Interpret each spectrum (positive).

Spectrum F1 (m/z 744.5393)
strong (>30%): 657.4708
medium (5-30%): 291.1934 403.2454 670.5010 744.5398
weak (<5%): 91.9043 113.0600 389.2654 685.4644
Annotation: Ranked ion formulas (unconfirmed): C42H75NNaO8+ (score 0.13, explains 84%). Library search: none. Retention 520 s.

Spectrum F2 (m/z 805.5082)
strong (>30%): 120.0810 [C8H10N+] 188.1437 [C13H18N+]
medium (5-30%): 86.0968 [C5H12N+] 105.0704 [C8H9+] 116.0708 [C5H10NO2+] 234.1137 [C13H16NO3+] 234.1485 [C14H20NO2+] 284.2588 [C17H34NO2+] 302.1733 319.2020 [C18H27N2O3+] 387.2662 [C23H35N2O3+] 415.2587 [C24H35N2O4+] 431.3264 [C26H43N2O3+] 777.5214
weak (<5%): 103.0536 128.8911 216.1391 266.2481 274.1805 303.7100 414.2985 617.8824 708.0320
Annotation: Tentative composition C46H69N4O8+. Retention 522 s.

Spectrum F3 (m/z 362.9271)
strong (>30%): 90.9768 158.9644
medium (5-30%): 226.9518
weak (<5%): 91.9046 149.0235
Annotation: Probably not a sample metabolite as such: salt cluster ion, C5H5O10Na6+. Retention 525 s.

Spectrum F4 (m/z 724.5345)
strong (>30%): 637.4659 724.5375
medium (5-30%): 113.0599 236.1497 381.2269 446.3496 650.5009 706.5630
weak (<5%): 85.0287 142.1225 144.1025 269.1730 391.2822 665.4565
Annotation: Low-mass fragments fit 113.0599 C6H9O2+. Ranked ion formulas (unconfirmed): C39H75NNaO9+ (score 0.33, explains 79%). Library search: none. Retention 527 s.

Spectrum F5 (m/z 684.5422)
strong (>30%): 236.1494 [C10H22NO5+] 684.5421 [precursor]
medium (5-30%): 144.1027 [C7H14NO2+] 428.3002 [C23H42NO6+] 432.3670 446.3108 [C23H44NO7+] 456.3695 [C26H50NO5+] 474.3784 [C26H52NO6+] 666.5700
weak (<5%): 162.1136 [C7H16NO3+] 171.7936 446.7913 564.1429
Annotation: Tentative composition C39H74NO8+. Retention 527 s.

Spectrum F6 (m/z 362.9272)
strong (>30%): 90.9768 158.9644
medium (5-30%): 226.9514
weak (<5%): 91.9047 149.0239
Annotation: Probably not a sample metabolite as such: salt cluster ion, C5H5O10Na6+. Retention 530 s.

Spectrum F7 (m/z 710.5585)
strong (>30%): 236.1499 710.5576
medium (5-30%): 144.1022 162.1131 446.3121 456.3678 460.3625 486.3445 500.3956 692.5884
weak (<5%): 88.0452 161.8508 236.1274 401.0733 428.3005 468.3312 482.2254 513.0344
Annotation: Ranked ion formulas (unconfirmed): C41H76NO8+ (score 0.61, explains 71%). If right, neutral C41H75NO8, [M+H]+. Assuming C41H76NO8+: fragment formulas: 500.3956 C28H54NO6+, 486.3445 C26H48NO7+, 468.3312 C26H46NO6+, 460.3625 C25H50NO6+, 456.3678 C26H50NO5+, 446.3121 C23H44NO7+, 428.3005 C23H42NO6+, 236.1499 C10H22NO5+, 162.1131 C7H16NO3+, 144.1022 C7H14NO2+. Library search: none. Retention 531 s.

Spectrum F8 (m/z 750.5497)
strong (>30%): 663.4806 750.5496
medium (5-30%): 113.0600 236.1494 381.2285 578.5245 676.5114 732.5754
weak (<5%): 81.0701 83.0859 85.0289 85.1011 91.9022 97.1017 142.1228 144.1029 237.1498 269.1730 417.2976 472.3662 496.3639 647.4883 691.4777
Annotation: Low-mass fragments fit 113.0600 C6H9O2+. Ranked ion formulas (unconfirmed): C41H77NNaO9+ (score 0.21, explains 85%). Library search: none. Retention 531 s.

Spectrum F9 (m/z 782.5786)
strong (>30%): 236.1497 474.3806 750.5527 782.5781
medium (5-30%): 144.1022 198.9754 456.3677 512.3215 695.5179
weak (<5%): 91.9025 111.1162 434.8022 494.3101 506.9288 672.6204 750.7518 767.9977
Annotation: Precursor loses CH4O to 750.5527. Low-mass fragments fit 144.1022 C7H14NO2+. No confident formula. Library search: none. Retention 532 s.

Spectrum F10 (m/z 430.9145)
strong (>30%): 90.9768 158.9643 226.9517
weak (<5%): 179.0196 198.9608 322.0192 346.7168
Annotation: Probably not a sample metabolite as such: salt cluster ion, C6H6O12Na7+. Retention 534 s.

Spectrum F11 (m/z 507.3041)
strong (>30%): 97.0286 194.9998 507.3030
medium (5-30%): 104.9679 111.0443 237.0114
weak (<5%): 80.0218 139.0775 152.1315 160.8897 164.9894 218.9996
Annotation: Low-mass fragments fit 111.0443 C6H7O2+, 97.0286 C5H5O2+. No confident formula. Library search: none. Retention 535 s.

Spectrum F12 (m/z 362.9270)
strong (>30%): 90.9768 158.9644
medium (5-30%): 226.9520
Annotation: Probably not a sample metabolite as such: salt cluster ion, C5H5O10Na6+. Retention 536 s.

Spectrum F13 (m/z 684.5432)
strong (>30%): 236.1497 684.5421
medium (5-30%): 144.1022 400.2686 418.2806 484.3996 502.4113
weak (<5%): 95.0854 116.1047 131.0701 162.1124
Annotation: Low-mass fragments fit 144.1022 C7H14NO2+. Ranked ion formulas (unconfirmed): C39H74NO8+ (score 0.49, explains 96%). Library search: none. Retention 538 s.

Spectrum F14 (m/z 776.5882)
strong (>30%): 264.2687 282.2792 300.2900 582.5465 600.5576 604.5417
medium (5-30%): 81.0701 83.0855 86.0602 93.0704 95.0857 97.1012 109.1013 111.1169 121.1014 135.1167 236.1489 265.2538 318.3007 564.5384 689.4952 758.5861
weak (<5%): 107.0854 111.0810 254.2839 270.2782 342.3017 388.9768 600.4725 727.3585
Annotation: Precursor loses C6H8O6 to 600.5576. Low-mass fragments fit 135.1167 C10H15+, 121.1014 C9H13+, 111.1169 C8H15+, 109.1013 C8H13+, 97.1012 C7H13+, 95.0857 C7H11+, 93.0704 C7H9+, 86.0602 C4H8NO+, 83.0855 C6H11+, 81.0701 C6H9+. No confident formula. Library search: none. Retention 539 s.

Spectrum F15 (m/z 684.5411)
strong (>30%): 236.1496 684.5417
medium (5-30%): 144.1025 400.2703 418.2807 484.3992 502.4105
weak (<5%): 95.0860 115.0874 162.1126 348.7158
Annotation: Ranked ion formulas (unconfirmed): C39H74NO8+ (score 0.88, explains 93%). If right, neutral C39H73NO8, [M+H]+. Assuming C39H74NO8+: peaks explained: 502.4105 C28H56NO6+, 484.3992 C28H54NO5+, 418.2807 C21H40NO7+, 400.2703 C21H38NO6+, 236.1496 C10H22NO5+, 144.1025 C7H14NO2+. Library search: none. Retention 540 s.

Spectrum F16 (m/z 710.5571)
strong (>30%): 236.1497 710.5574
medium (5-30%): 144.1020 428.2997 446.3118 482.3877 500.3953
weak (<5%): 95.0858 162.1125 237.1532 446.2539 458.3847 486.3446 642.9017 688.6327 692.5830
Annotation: Ranked ion formulas (unconfirmed): C41H76NO8+ (score 0.87, explains 69%). If right, neutral C41H75NO8, [M+H]+. Assuming C41H76NO8+: fragments: 500.3953 C28H54NO6+, 458.3847 C26H52NO5+, 446.3118 C23H44NO7+, 428.2997 C23H42NO6+, 236.1497 C10H22NO5+, 162.1125 C7H16NO3+, 144.1020 C7H14NO2+. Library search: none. Retention 542 s.

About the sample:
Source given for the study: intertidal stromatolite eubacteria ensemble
Mass spectrometer: Q Exactive
Preparation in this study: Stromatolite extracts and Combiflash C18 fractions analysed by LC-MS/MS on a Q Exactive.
Run details: setting: intertidal pool
Title: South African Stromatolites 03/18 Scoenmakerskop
